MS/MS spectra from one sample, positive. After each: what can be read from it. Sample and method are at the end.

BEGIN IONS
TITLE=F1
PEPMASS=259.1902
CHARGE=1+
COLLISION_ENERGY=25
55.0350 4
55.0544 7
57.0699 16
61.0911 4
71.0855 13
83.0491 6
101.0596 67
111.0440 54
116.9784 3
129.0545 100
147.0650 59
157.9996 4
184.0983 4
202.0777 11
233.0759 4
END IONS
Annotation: [M+H]+ of C14H26O4; probably Mono(2-ethylhexyl) adipate, CCCCC(CC)COC(=O)CCCCC(=O)O or a near isomer. Likely class: Fatty Acyls. (p = 0.83). Retention 24.0 min.
Peaks: 55.0544 C4H7+ | 57.0699 C4H9+ | 71.0855 C5H11+ | 83.0491 C5H7O+ | 101.0596 C5H9O2+ | 111.0440 C6H7O2+ | 129.0545 C6H9O3+ | 147.0650 C6H11O4+
Structure candidates for C14H26O4 [M+H]+, most likely first: 0.20 Mono(2-ethylhexyl) adipate, CCCCC(CC)COC(=O)CCCCC(=O)O | 0.04 Diisobutyl adipate, CC(C)COC(=O)CCCCC(=O)OCC(C)C | 0.76 other

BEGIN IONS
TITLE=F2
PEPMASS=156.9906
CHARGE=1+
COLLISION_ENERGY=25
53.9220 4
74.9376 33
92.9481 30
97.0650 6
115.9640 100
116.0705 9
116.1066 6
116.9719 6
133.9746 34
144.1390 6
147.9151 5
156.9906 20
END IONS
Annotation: Reads as inorganic or metal-containing ion. (p = 0.80). Retention 24.0 min.

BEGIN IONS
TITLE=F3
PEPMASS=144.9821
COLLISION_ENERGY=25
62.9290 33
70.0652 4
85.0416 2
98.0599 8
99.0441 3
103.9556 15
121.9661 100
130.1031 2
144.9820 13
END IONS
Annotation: Reads as inorganic or metal-containing ion. (p = 0.80). Retention 24.1 min.

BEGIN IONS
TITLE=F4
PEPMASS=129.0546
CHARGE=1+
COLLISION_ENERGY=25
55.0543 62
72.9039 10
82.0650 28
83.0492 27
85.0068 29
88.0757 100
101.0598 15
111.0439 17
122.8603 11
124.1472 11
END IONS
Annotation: The ion is C6H9O3+. Possibly formed in the source. Much of the strong signal is not assigned to this ion. Retention 24.1 min.

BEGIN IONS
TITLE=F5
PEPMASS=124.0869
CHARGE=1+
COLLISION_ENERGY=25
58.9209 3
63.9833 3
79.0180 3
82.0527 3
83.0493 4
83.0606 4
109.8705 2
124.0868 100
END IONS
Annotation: Ion formula probably C6H10N3+. Retention 24.1 min.

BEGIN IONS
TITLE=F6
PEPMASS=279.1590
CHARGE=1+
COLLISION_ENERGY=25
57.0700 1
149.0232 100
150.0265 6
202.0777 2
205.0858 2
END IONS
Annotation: [M+H]+ of C16H22O4; a weak lead is Dibutyl phthalate, CCCCOC(=O)c1ccccc1C(=O)OCCCC or something close to it. Likely class: Benzene and substituted derivatives. (p = 0.61). Retention 24.2 min.
Peaks: 149.0232 C8H5O3+
Structure candidates for C16H22O4 [M+H]+, most likely first: 0.41 Dibutyl phthalate, CCCCOC(=O)c1ccccc1C(=O)OCCCC | 0.06 Butyl isobutyl phthalate, CCCCOC(=O)c1ccccc1C(=O)OCC(C)C | 0.06 Octyl hydrogen phthalate, CCCCCCCCOC(=O)c1ccccc1C(=O)O | 0.04 Diisobutyl phthalate, CC(C)COC(=O)c1ccccc1C(=O)OCC(C)C | 0.43 other

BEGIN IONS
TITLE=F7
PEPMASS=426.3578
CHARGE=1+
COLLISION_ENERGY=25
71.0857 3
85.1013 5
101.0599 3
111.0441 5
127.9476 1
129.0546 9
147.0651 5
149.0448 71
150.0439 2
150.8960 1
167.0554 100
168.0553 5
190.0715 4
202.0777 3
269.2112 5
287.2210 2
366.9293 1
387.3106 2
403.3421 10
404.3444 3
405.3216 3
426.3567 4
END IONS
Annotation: Reads as siloxane background ion. (p = 0.95). Retention 24.2 min.

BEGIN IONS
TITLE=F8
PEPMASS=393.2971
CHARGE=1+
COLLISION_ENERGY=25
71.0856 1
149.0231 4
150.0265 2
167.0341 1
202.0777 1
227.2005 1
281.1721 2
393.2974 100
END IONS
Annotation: The ion is C22H42NaO4+. Retention 24.2 min.

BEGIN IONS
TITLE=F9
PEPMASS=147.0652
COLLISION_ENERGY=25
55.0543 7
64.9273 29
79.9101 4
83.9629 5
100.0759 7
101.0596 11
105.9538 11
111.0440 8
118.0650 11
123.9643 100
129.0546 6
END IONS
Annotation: The ion is C6H11O4+. Much of the strong signal is not assigned to this ion. Retention 24.3 min.

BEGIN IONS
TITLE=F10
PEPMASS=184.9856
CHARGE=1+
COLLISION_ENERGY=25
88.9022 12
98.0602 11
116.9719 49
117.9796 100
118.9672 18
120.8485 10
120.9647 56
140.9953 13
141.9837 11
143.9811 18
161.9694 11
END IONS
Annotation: Reads as inorganic or metal-containing ion. (p = 0.65). Retention 24.3 min.

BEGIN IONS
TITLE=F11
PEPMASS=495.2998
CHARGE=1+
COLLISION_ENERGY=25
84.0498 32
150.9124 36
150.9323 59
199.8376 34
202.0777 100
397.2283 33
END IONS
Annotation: [M]+ of C33H39N2O2, probably Cc1ccc(-c2ccc3c(c2)C=C(C(=O)Nc2ccc(C[N+](C)(C)C4CCOCC4)cc2)CCC3)cc1. Much of the strong signal is not assigned to this ion. Retention 24.3 min.

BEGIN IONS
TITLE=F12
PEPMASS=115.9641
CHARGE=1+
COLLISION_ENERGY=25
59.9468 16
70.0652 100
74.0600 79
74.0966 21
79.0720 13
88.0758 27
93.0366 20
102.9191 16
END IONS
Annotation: Unassigned. Retention 24.4 min.

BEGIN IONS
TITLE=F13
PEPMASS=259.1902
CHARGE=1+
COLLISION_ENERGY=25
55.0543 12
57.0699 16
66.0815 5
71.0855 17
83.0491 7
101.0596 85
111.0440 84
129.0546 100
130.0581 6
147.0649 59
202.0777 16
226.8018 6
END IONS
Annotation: [M+H]+ of C14H26O4; probably Mono(2-ethylhexyl) adipate, CCCCC(CC)COC(=O)CCCCC(=O)O or a near isomer. Likely class: Fatty Acyls. (p = 0.83). Retention 24.4 min.
Peaks: 55.0543 C4H7+ | 57.0699 C4H9+ | 71.0855 C5H11+ | 83.0491 C5H7O+ | 101.0596 C5H9O2+ | 111.0440 C6H7O2+ | 129.0546 C6H9O3+ | 147.0649 C6H11O4+
Structure candidates for C14H26O4 [M+H]+, most likely first: 0.20 Mono(2-ethylhexyl) adipate, CCCCC(CC)COC(=O)CCCCC(=O)O | 0.04 Diisobutyl adipate, CC(C)COC(=O)CCCCC(=O)OCC(C)C | 0.76 other

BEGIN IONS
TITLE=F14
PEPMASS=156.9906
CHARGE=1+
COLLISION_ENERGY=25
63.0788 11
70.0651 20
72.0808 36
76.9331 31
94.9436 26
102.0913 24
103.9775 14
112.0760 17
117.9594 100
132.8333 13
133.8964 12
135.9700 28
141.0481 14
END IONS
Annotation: Reads as inorganic or metal-containing ion. (p = 0.80). Retention 24.4 min.

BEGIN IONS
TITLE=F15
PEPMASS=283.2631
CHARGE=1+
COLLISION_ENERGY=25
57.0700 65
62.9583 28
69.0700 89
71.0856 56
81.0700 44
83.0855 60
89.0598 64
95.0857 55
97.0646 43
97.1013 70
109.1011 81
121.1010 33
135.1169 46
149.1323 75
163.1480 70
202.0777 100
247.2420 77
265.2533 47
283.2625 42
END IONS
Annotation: Ion C18H35O2+, likely [M+H]+ of C18H34O2; structure open. (p = 0.99). Retention 24.5 min.
Peaks: 57.0700 C4H9+ | 69.0700 C5H9+ | 71.0856 C5H11+ | 81.0700 C6H9+ | 83.0855 C6H11+ | 95.0857 C7H11+ | 97.0646 C6H9O+ | 97.1013 C7H13+ | 109.1011 C8H13+ | 121.1010 C9H13+ | 135.1169 C10H15+ | 149.1323 C11H17+ | 247.2420 C18H31+ | 265.2533 C18H33O+ | 283.2625 C18H35O2+ precursor

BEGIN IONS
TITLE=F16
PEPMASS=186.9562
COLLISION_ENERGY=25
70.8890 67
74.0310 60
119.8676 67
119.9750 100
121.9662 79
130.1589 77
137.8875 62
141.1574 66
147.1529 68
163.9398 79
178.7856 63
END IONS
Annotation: Reads as inorganic or metal-containing ion. (p = 0.65). Retention 24.5 min.

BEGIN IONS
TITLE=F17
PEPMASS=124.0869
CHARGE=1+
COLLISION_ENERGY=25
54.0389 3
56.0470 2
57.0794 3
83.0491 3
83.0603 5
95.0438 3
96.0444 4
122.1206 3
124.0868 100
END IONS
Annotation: Ion formula probably C6H10N3+. Retention 24.6 min.

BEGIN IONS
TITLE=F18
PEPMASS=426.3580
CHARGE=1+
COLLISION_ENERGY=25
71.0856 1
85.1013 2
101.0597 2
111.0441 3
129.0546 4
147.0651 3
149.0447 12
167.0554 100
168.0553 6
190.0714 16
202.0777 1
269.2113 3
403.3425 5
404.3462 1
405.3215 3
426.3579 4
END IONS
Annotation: Reads as siloxane background ion. (p = 0.95). Retention 24.6 min.

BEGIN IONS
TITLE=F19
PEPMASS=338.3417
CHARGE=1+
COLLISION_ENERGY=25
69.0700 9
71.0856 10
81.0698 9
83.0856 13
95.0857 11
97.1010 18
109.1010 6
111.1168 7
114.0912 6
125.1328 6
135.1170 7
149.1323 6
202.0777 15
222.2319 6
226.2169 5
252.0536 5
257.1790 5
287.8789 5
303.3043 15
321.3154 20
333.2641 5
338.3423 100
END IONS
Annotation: A weak lead: FA 22:1 amide, C22H43NO, [M+H]+. (p = 0.65). Retention 24.7 min.
Peaks: 69.0700 C5H9+ | 71.0856 C5H11+ | 81.0698 C6H9+ | 83.0856 C6H11+ | 95.0857 C7H11+ | 97.1010 C7H13+ | 109.1010 C8H13+ | 111.1168 C8H15+ | 114.0912 C6H12NO+ | 125.1328 C9H17+ | 135.1170 C10H15+ | 149.1323 C11H17+ | 226.2169 C14H28NO+ | 303.3043 C22H39+ | 321.3154 C22H41O+ | 338.3423 C22H44NO+ precursor

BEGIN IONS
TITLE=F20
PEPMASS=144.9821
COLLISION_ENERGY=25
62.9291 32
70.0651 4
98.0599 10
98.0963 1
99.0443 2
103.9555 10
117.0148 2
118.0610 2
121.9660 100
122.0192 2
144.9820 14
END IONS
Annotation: Reads as inorganic or metal-containing ion. (p = 0.80). Retention 24.7 min.

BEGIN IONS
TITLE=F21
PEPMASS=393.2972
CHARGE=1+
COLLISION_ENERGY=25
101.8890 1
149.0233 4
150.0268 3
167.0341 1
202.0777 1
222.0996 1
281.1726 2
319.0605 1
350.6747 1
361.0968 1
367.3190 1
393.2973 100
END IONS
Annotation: The ion is C22H42NaO4+. A better scan would help confirm this. Retention 24.7 min.

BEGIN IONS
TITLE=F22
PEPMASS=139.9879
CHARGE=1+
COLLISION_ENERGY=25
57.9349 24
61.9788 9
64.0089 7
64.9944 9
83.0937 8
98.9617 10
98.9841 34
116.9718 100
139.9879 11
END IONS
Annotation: Reads as inorganic or metal-containing ion. (p = 0.80). Retention 24.7 min.

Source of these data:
Organism or sample type: Homo sapiens
Mass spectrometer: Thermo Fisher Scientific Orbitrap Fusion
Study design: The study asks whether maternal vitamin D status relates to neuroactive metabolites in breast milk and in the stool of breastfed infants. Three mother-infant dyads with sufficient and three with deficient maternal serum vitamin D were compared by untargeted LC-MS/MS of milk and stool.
Extract: methanol
Material: breast milk
Clinical group: maternal vitamin D deficient (25-D <20 ng/mL)
Sample metadata: vitamin d status: Low; sample source: Maternal Breast Milk MS Ionization
Dataset: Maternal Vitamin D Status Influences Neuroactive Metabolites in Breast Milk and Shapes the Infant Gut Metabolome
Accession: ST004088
